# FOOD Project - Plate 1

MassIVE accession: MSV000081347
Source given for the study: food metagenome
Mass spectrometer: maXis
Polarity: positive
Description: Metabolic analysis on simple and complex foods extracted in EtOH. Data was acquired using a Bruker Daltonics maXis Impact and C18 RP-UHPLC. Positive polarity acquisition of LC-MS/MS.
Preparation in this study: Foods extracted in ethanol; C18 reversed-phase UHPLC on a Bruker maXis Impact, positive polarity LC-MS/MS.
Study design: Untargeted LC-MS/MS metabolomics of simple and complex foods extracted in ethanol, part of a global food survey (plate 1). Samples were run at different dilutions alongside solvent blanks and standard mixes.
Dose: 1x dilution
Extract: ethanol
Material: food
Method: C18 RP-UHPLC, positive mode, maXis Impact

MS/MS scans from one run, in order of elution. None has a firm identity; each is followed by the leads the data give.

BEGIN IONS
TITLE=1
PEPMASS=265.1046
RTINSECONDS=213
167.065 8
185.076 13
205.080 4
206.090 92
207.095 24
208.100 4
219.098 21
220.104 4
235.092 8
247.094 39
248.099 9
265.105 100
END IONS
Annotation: Precursor loses H2O to 247.094, CH2O2 to 219.098.

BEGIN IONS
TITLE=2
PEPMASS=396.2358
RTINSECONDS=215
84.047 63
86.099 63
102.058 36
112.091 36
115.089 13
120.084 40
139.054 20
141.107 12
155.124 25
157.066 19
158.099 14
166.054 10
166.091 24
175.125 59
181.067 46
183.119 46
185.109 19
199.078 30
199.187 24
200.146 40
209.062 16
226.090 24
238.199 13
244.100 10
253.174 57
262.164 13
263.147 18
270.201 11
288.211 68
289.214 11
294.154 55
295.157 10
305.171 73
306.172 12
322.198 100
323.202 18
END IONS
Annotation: Precursor loses C3H9NO2 to 305.171.

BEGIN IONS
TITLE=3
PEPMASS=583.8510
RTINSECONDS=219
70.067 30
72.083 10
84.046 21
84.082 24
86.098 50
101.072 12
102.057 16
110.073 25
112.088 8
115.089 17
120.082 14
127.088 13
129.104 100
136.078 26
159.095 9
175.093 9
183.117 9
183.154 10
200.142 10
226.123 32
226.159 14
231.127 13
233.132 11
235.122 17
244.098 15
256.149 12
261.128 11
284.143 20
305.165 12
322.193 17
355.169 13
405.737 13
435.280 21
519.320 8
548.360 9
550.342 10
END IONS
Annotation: Low-mass fragments fit 127.088 C6H11N2O+, 101.072 C4H9N2O+, 86.098 C5H12N+, 84.082 C5H10N+, 84.046 C4H6NO+.

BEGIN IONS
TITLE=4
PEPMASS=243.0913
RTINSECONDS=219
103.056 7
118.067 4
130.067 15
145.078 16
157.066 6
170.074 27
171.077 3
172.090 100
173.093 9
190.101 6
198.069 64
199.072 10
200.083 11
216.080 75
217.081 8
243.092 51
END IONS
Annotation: Formula candidates: C9H15N4O2S+ (score 0.27, explains 73%). Precursor loses HCN to 216.080, CH3NO to 198.069.

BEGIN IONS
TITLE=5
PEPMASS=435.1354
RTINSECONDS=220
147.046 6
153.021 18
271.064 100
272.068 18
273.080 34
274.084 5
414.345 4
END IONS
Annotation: Formula candidates: C19H23N4O6S+ (score 0.10, explains 81%). Precursor loses C6H10O5 to 273.080.

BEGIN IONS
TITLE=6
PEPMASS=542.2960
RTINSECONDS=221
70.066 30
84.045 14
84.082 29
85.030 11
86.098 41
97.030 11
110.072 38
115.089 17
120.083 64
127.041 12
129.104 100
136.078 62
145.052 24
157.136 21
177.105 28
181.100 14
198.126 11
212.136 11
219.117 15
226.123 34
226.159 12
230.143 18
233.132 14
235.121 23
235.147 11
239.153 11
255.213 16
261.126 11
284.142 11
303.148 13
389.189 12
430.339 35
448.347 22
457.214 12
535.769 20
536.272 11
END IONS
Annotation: Low-mass fragments fit 97.030 C5H5O2+, 86.098 C5H12N+, 85.030 C4H5O2+, 84.082 C5H10N+, 84.045 C4H6NO+, 70.066 C4H8N+.

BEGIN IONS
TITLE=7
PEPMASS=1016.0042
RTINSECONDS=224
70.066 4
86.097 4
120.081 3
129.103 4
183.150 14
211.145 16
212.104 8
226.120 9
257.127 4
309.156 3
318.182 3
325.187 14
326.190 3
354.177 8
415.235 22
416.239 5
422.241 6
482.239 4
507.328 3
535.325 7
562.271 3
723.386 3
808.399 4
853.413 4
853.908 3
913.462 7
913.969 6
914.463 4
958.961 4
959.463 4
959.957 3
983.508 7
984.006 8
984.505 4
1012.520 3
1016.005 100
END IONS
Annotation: Low-mass fragments fit 120.081 C8H10N+, 86.097 C5H12N+, 70.066 C4H8N+.

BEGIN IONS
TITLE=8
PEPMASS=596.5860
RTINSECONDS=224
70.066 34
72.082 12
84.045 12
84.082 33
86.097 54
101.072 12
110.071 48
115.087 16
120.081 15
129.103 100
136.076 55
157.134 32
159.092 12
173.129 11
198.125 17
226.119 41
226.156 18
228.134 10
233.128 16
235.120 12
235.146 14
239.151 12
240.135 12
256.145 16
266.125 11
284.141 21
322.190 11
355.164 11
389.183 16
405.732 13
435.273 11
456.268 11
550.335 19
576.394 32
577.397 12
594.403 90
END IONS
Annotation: Low-mass fragments fit 120.081 C8H10N+, 115.087 C5H11N2O+, 101.072 C4H9N2O+, 86.097 C5H12N+, 84.082 C5H10N+, 84.045 C4H6NO+, 72.082 C4H10N+, 70.066 C4H8N+.

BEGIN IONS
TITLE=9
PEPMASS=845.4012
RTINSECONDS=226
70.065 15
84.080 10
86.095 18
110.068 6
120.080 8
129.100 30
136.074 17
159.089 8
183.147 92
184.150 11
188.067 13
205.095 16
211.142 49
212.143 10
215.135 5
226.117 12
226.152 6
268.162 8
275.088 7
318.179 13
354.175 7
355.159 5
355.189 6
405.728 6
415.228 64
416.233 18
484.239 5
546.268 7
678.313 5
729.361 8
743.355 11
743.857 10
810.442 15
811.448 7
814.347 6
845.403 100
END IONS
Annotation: Low-mass fragments fit 84.080 C5H10N+, 70.065 C4H8N+.

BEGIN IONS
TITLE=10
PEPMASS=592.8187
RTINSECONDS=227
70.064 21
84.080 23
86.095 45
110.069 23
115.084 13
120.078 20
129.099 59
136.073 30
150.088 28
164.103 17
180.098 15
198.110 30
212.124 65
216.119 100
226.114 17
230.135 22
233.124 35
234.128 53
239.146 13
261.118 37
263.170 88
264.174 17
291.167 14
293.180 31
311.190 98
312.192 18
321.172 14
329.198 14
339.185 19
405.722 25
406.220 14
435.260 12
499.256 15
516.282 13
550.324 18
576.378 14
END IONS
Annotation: Low-mass fragments fit 84.080 C5H10N+, 70.064 C4H8N+.

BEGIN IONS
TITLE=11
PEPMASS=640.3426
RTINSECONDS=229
70.064 16 C4H8N+
84.080 34 C5H10N+
86.096 50 C5H12N+
110.071 19
120.079 30
129.101 100
136.075 53 C8H10NO+
150.090 29 C9H12NO+
164.105 19
180.100 42
182.117 24 C10H16NO2+
185.163 16
198.113 15 C10H16NO3+
212.127 21 C11H18NO3+
216.122 52 C10H18NO4+
234.131 15
244.092 22
263.174 62
275.174 19
291.168 15
293.183 60
303.168 27
311.194 19
321.177 15
322.185 26 C14H28NO7+
435.269 15
548.790 14
550.331 16
598.323 60
598.824 40
599.328 20
604.320 21 C29H51NO10P+ (2 H2O lost)
604.823 20
613.328 89
613.827 52
614.327 22 C27H53NO12P+ (C2H2 lost)
END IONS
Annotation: Ion formula probably C29H55NO12P+. This spectrum alone may not be enough to confirm it. (p = 0.60).
Possible structures for C29H54NO12P [M+H]+ (probability): 0.15 CCCCCC=CCC=CCCCCCCCC(=O)OCC(O)COP(=O)(O)OCCNCC1(O)OCC(O)C(O)C1O | 0.13 CCCCCC=CCC=CCCCCCCCC(=O)OC(CO)COP(=O)(O)OCCNCC1(O)OCC(O)C(O)C1O | 0.04 Hexosyl LPE 18:2, CCCCCC=CCC=CCCCCCCCC(=O)OC(CO)COP(=O)(O)OCCNC1OC(CO)C(O)C(O)C1O | 0.68 other

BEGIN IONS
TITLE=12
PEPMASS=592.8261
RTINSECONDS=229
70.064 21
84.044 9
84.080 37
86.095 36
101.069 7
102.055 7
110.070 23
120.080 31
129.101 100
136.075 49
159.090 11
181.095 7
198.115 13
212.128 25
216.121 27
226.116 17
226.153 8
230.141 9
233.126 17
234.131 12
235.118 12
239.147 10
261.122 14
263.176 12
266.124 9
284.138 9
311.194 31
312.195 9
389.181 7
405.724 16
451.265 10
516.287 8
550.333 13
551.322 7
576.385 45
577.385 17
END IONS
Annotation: Low-mass fragments fit 102.055 C4H8NO2+, 86.095 C5H12N+, 84.080 C5H10N+, 70.064 C4H8N+.

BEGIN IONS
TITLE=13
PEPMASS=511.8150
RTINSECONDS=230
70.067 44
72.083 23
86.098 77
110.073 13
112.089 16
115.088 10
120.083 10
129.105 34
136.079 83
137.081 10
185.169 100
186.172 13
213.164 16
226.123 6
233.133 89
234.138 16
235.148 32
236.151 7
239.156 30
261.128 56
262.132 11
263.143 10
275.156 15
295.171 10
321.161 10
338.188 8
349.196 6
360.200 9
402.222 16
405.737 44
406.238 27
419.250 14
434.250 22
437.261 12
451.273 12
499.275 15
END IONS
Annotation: Low-mass fragments fit 115.088 C5H11N2O+, 86.098 C5H12N+.

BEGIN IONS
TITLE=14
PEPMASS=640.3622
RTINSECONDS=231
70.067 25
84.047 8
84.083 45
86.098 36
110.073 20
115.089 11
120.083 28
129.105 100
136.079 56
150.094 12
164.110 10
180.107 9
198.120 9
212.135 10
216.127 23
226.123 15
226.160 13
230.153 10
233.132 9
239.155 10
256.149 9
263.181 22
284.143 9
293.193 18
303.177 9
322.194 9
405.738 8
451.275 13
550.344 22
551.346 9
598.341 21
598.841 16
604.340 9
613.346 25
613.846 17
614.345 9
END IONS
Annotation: Low-mass fragments fit 70.067 C4H8N+.

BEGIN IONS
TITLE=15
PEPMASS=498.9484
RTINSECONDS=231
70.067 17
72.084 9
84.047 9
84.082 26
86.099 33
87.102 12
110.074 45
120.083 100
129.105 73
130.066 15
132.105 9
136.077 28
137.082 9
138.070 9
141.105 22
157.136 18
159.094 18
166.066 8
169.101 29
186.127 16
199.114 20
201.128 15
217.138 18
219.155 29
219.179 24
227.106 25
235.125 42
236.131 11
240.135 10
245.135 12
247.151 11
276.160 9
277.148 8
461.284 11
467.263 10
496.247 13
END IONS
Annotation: Low-mass fragments fit 130.066 C9H8N+, 84.082 C5H10N+.

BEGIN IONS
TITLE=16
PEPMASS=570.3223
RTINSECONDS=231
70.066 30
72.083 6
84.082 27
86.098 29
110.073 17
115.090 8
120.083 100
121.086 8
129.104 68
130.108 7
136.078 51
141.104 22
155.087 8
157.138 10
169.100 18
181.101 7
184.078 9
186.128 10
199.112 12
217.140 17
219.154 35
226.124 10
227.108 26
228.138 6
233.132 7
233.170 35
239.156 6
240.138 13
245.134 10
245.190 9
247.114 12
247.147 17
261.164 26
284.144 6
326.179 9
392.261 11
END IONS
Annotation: Ion formula probably C25H44N7O8+. This spectrum alone may not be enough to confirm it. Much of the strong signal is not assigned to this ion.
